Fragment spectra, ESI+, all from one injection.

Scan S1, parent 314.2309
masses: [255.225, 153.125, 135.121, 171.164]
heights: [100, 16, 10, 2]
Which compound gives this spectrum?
Ion formula probably C17H32NO4+. This scan alone may not settle the call. Much of the strong signal is not assigned to this ion. RT = 10.7 min

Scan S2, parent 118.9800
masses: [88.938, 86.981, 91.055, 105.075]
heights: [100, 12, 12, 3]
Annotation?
Reads as inorganic or metal-containing ion. This scan alone may not settle the call. RT = 10.4 min

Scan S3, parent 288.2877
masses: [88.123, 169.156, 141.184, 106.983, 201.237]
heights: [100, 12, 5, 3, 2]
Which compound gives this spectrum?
Ion formula probably C17H38NO2+. This scan alone may not settle the call. Much of the strong signal is not assigned to this ion. RT = 11.1 min

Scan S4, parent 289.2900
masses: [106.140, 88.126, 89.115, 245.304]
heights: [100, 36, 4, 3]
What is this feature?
Ion formula probably C17H38NO2+. What was isolated is the M+1 isotope of that ion. RT = 11.1 min

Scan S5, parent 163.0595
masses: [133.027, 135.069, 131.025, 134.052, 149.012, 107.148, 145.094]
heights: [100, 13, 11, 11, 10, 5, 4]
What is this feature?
Ion formula probably C6H11O5+. This scan alone may not settle the call. Much of the strong signal is not assigned to this ion. RT = 10.6 min

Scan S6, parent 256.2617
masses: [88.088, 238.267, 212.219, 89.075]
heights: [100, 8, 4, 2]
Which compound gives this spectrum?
Ion formula C16H34NO+; adduct and structure open. This scan alone may not settle the call. RT = 11.1 min

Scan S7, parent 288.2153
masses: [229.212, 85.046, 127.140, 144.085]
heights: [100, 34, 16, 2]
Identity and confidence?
Ion formula probably C15H30NO4+. This scan alone may not settle the call. Much of the strong signal is not assigned to this ion. RT = 10.5 min

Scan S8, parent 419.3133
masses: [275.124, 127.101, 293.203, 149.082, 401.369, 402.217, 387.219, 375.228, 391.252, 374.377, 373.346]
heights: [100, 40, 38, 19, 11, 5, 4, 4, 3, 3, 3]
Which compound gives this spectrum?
Ion formula probably C26H43O4+. This scan alone may not settle the call. Much of the strong signal is not assigned to this ion. RT = 10.6 min

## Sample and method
Organism: Homo sapiens
Instrument: LTQ Orbitrap Velos (Thermo Scientific)
Material: maternal plasma
Dataset: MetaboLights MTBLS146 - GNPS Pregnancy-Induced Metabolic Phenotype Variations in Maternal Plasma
